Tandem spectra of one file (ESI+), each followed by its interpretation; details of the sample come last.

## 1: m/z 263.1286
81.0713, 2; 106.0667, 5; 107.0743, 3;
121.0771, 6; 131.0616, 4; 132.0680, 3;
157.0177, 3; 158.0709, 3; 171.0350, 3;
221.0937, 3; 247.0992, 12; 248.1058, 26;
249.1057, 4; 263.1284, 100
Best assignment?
Low-mass fragments fit 158.0709 C9H8N3+. Candidate ion formulas, none certain: C16H15N4+ 0.44. It comes off at 313 s.

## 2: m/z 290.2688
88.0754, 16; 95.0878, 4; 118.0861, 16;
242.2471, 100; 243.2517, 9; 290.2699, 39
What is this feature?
Ion C16H36NO3+, likely [M+H]+ of C16H35NO3; structure open. (p = 0.81). It comes off at 321 s.
Chance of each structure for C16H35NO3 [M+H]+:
  N,N-bis(2-hydroxyethyl)dodecan-1-amine oxide, CCCCCCCCCCCC[N+]([O-])(CCO)CCO (0.46)
  other (0.54)
Fragment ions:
  290.2699 = C16H36NO3+ precursor
  242.2471 = C15H32NO+ (loss of CH4O2)
  118.0861 = C5H12NO2+ (loss of C11H24O)
  88.0754 = C4H10NO+

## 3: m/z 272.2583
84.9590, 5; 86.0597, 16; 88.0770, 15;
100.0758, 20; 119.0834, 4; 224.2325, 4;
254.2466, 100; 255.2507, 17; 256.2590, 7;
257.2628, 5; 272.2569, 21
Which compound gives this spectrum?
Ion C16H34NO2+, likely [M+H]+ of C16H33NO2; structure open. This scan alone may not settle the call. (p = 0.81). It comes off at 324 s.
Chance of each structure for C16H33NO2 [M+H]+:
  2-(Dodecyldimethylammonio)acetate, CCCCCCCCCCCC[N+](C)(C)CC(=O)[O-] (0.40)
  4-dodecyl-4-oxidomorpholin-4-ium, CCCCCCCCCCCC[N+]1([O-])CCOCC1 (0.05)
  other (0.55)
Fragment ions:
  272.2569 = C16H34NO2+ precursor
  254.2466 = C16H32NO+ (loss of H2O)
  100.0758 = C5H10NO+ (loss of C11H24O)
  86.0597 = C4H8NO+ (loss of C12H26O)

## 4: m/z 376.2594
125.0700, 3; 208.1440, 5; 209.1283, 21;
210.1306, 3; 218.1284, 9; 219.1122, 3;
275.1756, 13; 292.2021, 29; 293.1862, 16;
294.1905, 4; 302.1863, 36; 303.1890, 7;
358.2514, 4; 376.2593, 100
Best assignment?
Likely CC(C)(C)C(=O)Nc1cc(NC(=O)C(C)(C)C)cc(NC(=O)C(C)(C)C)c1 (C21H33N3O3, [M+H]+). (p = 0.71). It comes off at 333 s.
Chance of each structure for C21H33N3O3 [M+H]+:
  CC(C)(C)C(=O)Nc1cc(NC(=O)C(C)(C)C)cc(NC(=O)C(C)(C)C)c1 (0.71)
  other (0.29)
Fragment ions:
  376.2593 = C21H34N3O3+ precursor
  358.2514 = C21H32N3O2+ (loss of H2O)
  302.1863 = C17H24N3O2+ (loss of C4H10O)
  293.1862 = C16H25N2O3+ (loss of C5H9N)
  292.2021 = C16H26N3O2+ (loss of C5H8O)
  275.1756 = C16H23N2O2+ (loss of C5H11NO)
  219.1122 = C12H15N2O2+ (loss of C9H19NO)
  218.1284 = C12H16N3O+ (loss of C9H18O2)
  209.1283 = C11H17N2O2+ (loss of C10H17NO)
  208.1440 = C11H18N3O+ (loss of C10H16O2)
  125.0700 = C6H9N2O+

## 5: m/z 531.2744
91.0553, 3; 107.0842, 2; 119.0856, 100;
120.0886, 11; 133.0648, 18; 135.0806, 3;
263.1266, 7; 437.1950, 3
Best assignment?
Low-mass fragments fit 119.0856 C9H11+. Candidate ion formulas, none certain: C25H43N2O8S+ 0.10. It comes off at 347 s.

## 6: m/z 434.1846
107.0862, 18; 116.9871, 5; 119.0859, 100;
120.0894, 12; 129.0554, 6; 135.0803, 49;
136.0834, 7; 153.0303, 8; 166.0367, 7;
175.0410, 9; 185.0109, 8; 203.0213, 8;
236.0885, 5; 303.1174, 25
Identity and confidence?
Low-mass fragments fit 129.0554 C6H9O3+, 119.0859 C9H11+, 107.0862 C8H11+. It comes off at 348 s.

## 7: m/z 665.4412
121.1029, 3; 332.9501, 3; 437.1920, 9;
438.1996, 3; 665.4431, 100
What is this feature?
Best ion formula, uncertain: C39H58FN4O4+. This scan alone may not settle the call. It comes off at 359 s.

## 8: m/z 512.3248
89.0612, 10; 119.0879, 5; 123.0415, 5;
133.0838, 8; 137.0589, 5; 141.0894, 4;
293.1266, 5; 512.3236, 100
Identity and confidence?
Best ion formula, uncertain: C29H48NNaO3P+. This scan alone may not settle the call. It comes off at 383 s.

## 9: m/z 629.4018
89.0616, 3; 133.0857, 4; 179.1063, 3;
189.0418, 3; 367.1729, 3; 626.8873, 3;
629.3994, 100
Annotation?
Best ion formula, uncertain: C35H58NaO8+. This scan alone may not settle the call. (p = 0.70). It comes off at 388 s.
Fragment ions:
  629.3994 = C35H58NaO8+ precursor
  367.1729 = C17H28NaO7+
  179.1063 = C11H15O2+

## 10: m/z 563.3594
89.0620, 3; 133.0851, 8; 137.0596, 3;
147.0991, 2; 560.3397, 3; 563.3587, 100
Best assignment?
Best ion formula, uncertain: C32H51O8+. (p = 0.50). It comes off at 393 s.
Fragment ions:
  563.3587 = C32H51O8+ precursor
  137.0596 = C8H9O2+

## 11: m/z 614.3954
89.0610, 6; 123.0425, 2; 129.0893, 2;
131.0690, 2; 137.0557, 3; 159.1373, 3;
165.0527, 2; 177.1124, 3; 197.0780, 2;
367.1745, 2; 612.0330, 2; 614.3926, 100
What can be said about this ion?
Best ion formula, uncertain: C38H52N3O4+. This scan alone may not settle the call. (p = 0.74). It comes off at 405 s.
Fragment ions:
  614.3926 = C38H52N3O4+ precursor
  165.0527 = C7H7N3O2+•
  159.1373 = C9H19O2+
  137.0557 = C3H9N2O4+
  123.0425 = C5H5N3O+•

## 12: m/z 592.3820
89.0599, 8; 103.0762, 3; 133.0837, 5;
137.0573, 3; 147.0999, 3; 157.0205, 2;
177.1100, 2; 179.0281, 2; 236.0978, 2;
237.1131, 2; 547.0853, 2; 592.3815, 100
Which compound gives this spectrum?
Low-mass fragments fit 103.0762 C5H11O2+, 89.0599 C4H9O2+. It comes off at 406 s.

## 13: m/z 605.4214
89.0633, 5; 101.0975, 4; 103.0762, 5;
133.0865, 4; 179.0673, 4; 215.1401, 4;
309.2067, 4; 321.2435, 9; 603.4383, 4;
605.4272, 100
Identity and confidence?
[M+Na]+ of C30H62O10; a weak lead is Polidocanol, CCCCCCCCCCCCOCCOCCOCCOCCOCCOCCOCCOCCOCCO or something close to it. (p = 0.64). It comes off at 436 s.
Chance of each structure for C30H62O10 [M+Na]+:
  Polidocanol, CCCCCCCCCCCCOCCOCCOCCOCCOCCOCCOCCOCCOCCO (0.64)
  other (0.36)
Fragment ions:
  605.4272 = C30H62NaO10+ precursor
  321.2435 = C20H33O3+
  309.2067 = C18H29O4+
  133.0865 = C6H13O3+
  103.0762 = C5H11O2+

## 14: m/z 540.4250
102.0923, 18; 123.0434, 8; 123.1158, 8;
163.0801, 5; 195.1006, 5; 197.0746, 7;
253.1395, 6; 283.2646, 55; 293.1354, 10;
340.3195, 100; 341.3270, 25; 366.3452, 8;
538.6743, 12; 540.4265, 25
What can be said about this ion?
Ion C31H58NO6+, likely [M+H]+ of C31H57NO6; structure open. Class: Fatty Acyls. (p = 0.78). It comes off at 446 s.
Chance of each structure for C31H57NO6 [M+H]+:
  CCCCCCCCCCCCCCCC(=O)OCCN1C(C)(C)CC(OC(=O)CCC(=O)O)CC1(C)C (in silico) (0.23)
  other (0.77)
Fragment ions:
  540.4265 = C31H58NO6+ precursor
  340.3195 = C21H42NO2+
  283.2646 = C18H35O2+
  195.1006 = C11H15O3+
  123.0434 = C7H7O2+
  102.0923 = C5H12NO+

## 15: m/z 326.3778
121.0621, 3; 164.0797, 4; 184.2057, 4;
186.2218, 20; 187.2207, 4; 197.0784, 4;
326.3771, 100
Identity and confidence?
[M]+ of C22H48N; a weak lead is Didecyl-dimethylammonium, CCCCCCCCCC[N+](C)(C)CCCCCCCCCC or something close to it. This scan alone may not settle the call. (p = 0.53). It comes off at 448 s.
Chance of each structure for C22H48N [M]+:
  Didecyl-dimethylammonium, CCCCCCCCCC[N+](C)(C)CCCCCCCCCC (0.53)
  other (0.47)
Fragment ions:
  326.3771 = C22H48N+ precursor
  186.2218 = C12H28N+ (loss of C10H20)
  184.2057 = C12H26N+ (loss of C10H22)

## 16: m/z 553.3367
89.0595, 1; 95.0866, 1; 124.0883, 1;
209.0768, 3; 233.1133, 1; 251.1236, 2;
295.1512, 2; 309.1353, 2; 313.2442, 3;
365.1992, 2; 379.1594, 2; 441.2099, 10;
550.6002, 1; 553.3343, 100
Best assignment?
Low-mass fragments fit 95.0866 C7H11+, 89.0595 C4H9O2+. It comes off at 449 s.

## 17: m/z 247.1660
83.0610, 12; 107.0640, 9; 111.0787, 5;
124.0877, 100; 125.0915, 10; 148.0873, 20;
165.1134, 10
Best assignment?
Best ion formula, uncertain: C12H19N6+. (p = 0.74). It comes off at 457 s.
Fragment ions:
  165.1134 = C8H13N4+ (loss of C4H6N2)
  148.0873 = C8H10N3+ (loss of C4H9N3)
  124.0877 = C6H10N3+ (loss of C6H9N3)
  83.0610 = C4H7N2+ (loss of C8H12N4)

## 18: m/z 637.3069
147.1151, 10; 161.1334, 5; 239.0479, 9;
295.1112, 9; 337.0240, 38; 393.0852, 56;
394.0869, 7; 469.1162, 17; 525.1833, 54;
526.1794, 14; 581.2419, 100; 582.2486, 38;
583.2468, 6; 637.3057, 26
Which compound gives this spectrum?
Best ion formula, uncertain: C33H51O8P2+. (p = 0.58). It comes off at 491 s.
Chance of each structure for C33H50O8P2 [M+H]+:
  CC(C)(C)c1ccc(OP2(=O)OCC3(CO2)COP(=O)(Oc2ccc(C(C)(C)C)cc2C(C)(C)C)OC3)c(C(C)(C)C)c1 (0.47)
  other (0.53)
Fragment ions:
  637.3057 = C33H51O8P2+ precursor
  582.2486 = C29H44O8P2+•
  581.2419 = C29H43O8P2+ (loss of C4H8)
  525.1833 = C25H35O8P2+ (loss of C8H16)
  469.1162 = C21H27O8P2+ (loss of C12H24)
  393.0852 = C15H23O8P2+
  337.0240 = C11H15O8P2+
  161.1334 = C12H17+

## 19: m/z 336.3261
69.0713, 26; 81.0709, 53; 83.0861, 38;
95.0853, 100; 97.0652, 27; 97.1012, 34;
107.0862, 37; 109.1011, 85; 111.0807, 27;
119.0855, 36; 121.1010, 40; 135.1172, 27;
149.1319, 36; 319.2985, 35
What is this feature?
Composition C22H42NO+; not identified further. (p = 0.97). It comes off at 522 s.
Fragment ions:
  319.2985 = C22H39O+ (loss of NH3)
  149.1319 = C11H17+ (loss of C11H25NO)
  135.1172 = C10H15+
  121.1010 = C9H13+
  119.0855 = C9H11+
  111.0807 = C7H11O+
  109.1011 = C8H13+
  107.0862 = C8H11+
  97.1012 = C7H13+
  97.0652 = C6H9O+
  95.0853 = C7H11+
  83.0861 = C6H11+
  81.0709 = C6H9+

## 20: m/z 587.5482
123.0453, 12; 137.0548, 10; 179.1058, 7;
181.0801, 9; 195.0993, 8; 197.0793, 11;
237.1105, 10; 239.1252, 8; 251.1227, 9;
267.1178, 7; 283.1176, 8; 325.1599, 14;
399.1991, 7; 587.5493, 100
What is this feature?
Best ion formula, uncertain: C36H72N2NaO2+. This ion alone may not settle the call. It comes off at 540 s.

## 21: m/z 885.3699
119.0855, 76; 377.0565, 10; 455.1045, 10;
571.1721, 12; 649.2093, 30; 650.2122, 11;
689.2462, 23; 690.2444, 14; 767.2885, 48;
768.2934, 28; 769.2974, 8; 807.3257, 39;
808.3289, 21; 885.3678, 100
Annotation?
[M+H]+ of C53H58O8P2; best candidate, uncertain: CC(C)(c1ccccc1)c1ccc(OP2(=O)OCC3(CO2)COP(=O)(Oc2ccc(C(C)(C)c4ccccc4)cc2C(C)(C)c2ccccc2)OC3)c(C(C)(C)c2ccccc2)c1. (p = 0.55). It comes off at 542 s.
Chance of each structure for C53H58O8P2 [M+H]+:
  CC(C)(c1ccccc1)c1ccc(OP2(=O)OCC3(CO2)COP(=O)(Oc2ccc(C(C)(C)c4ccccc4)cc2C(C)(C)c2ccccc2)OC3)c(C(C)(C)c2ccccc2)c1 (0.55)
  other (0.45)
Fragment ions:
  885.3678 = C53H59O8P2+ precursor
  808.3289 = C47H54O8P2+•
  807.3257 = C47H53O8P2+ (loss of C6H6)
  690.2444 = C45H40O3P2+•
  119.0855 = C9H11+

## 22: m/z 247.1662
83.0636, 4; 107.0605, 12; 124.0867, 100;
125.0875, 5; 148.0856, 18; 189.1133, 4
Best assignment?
Best ion formula, uncertain: C12H19N6+. (p = 0.74). It comes off at 550 s.
Fragment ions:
  124.0867 = C6H10N3+ (loss of C6H9N3)
  107.0605 = C6H7N2+ (loss of C6H12N4)

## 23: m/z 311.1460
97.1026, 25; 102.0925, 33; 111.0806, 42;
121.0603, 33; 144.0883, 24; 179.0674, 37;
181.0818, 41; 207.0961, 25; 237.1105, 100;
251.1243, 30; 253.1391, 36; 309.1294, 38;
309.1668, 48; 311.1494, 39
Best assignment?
Best ion formula, uncertain: C14H24NaO6+. This scan alone may not settle the call. It comes off at 554 s.

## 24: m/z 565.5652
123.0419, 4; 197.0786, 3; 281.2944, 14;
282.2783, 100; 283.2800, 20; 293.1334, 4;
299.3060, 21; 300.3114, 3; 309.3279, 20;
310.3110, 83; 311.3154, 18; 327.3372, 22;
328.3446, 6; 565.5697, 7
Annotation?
[M+H]+ of C36H72N2O2; probably N-[2-(hexadecanoylamino)ethyl]octadecanamide, CCCCCCCCCCCCCCCCCC(=O)NCCNC(=O)CCCCCCCCCCCCCCC or a near isomer. (p = 0.72). It comes off at 554 s.
Chance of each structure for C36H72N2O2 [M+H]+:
  N-[2-(hexadecanoylamino)ethyl]octadecanamide, CCCCCCCCCCCCCCCCCC(=O)NCCNC(=O)CCCCCCCCCCCCCCC (0.72)
  other (0.28)
Fragment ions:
  565.5697 = C36H73N2O2+ precursor
  327.3372 = C20H43N2O+
  310.3110 = C20H40NO+
  309.3279 = C20H41N2+
  299.3060 = C18H39N2O+
  282.2783 = C18H36NO+
  281.2944 = C18H37N2+

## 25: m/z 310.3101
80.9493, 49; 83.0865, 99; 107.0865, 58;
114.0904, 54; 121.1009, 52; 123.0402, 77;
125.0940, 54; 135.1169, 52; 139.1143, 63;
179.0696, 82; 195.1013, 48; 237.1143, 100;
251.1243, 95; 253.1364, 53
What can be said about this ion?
Best ion formula, uncertain: C20H40NO+. This scan alone may not settle the call. Much of the strong signal is not assigned to this ion. It comes off at 556 s.

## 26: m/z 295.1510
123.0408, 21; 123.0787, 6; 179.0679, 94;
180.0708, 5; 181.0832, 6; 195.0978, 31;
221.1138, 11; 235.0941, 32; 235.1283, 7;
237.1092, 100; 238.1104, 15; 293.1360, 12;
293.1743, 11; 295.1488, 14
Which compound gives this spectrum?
Best ion formula, uncertain: C14H24NaO5+. (p = 0.80). It comes off at 578 s.
Chance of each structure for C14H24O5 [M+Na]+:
  1,2-bis[(4S)-2,2-dimethyl-1,3-dioxolan-4-yl]but-3-en-2-ol, C=CC(O)(CC1COC(C)(C)O1)C1COC(C)(C)O1 (0.16)
  other (0.84)
Fragment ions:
  295.1488 = C14H24NaO5+ precursor
  237.1092 = C11H18NaO4+ (loss of C3H6O)
  235.0941 = C11H16NaO4+ (loss of C3H8O)
  221.1138 = C11H18NaO3+ (loss of C3H6O2)
  181.0832 = C8H14NaO3+ (loss of C6H10O2)
  179.0679 = C8H12NaO3+ (loss of C6H12O2)
  123.0787 = C6H12NaO+ (loss of C8H12O4)
  123.0408 = C5H8NaO2+ (loss of C9H16O3)

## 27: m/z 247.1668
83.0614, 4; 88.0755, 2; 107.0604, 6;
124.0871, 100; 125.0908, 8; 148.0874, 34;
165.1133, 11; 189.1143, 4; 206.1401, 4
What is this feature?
Best ion formula, uncertain: C12H19N6+. (p = 0.74). It comes off at 580 s.
Fragment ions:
  206.1401 = C10H16N5+ (loss of C2H3N)
  165.1133 = C8H13N4+ (loss of C4H6N2)
  148.0874 = C8H10N3+ (loss of C4H9N3)
  124.0871 = C6H10N3+ (loss of C6H9N3)
  107.0604 = C6H7N2+ (loss of C6H12N4)

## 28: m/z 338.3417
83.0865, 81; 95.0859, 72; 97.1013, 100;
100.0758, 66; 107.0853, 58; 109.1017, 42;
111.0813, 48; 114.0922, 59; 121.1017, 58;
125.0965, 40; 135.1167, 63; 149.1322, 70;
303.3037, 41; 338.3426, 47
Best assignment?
Ion C22H44NO+, likely [M+H]+ of C22H43NO; structure open. (p = 0.95). It comes off at 581 s.
Fragment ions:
  338.3426 = C22H44NO+ precursor
  303.3037 = C22H39+ (loss of H2O + NH3)
  149.1322 = C11H17+ (loss of C11H27NO)
  135.1167 = C10H15+
  125.0965 = C8H13O+
  121.1017 = C9H13+
  114.0922 = C6H12NO+
  111.0813 = C7H11O+
  109.1017 = C8H13+
  107.0853 = C8H11+
  100.0758 = C5H10NO+
  97.1013 = C7H13+
  95.0859 = C7H11+
  83.0865 = C6H11+

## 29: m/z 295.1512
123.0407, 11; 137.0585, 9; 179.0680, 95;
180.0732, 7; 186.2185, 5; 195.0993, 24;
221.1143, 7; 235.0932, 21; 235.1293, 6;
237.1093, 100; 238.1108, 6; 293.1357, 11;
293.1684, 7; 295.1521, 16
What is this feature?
Best ion formula, uncertain: C14H24NaO5+. (p = 0.80). It comes off at 607 s.
Chance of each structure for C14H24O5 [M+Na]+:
  1,2-bis[(4S)-2,2-dimethyl-1,3-dioxolan-4-yl]but-3-en-2-ol, C=CC(O)(CC1COC(C)(C)O1)C1COC(C)(C)O1 (0.16)
  other (0.84)
Fragment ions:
  295.1521 = C14H24NaO5+ precursor
  237.1093 = C11H18NaO4+ (loss of C3H6O)
  235.1293 = C12H20NaO3+ (loss of C2H4O2)
  235.0932 = C11H16NaO4+ (loss of C3H8O)
  221.1143 = C11H18NaO3+ (loss of C3H6O2)
  195.0993 = C9H16NaO3+ (loss of C5H8O2)
  179.0680 = C8H12NaO3+ (loss of C6H12O2)
  137.0585 = C6H10NaO2+ (loss of C8H14O3)
  123.0407 = C5H8NaO2+ (loss of C9H16O3)

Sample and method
Organism: Ceratotherium simum simum
Instrument: maXis
Preparation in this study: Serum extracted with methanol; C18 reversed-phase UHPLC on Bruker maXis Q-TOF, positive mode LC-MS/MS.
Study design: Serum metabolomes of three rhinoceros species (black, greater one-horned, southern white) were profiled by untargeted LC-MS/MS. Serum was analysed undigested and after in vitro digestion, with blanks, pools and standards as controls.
This injection: material: serum; treatment: undigested; extract: methanol
Project: SD Zoo - Rhino serum - 2020
Accession: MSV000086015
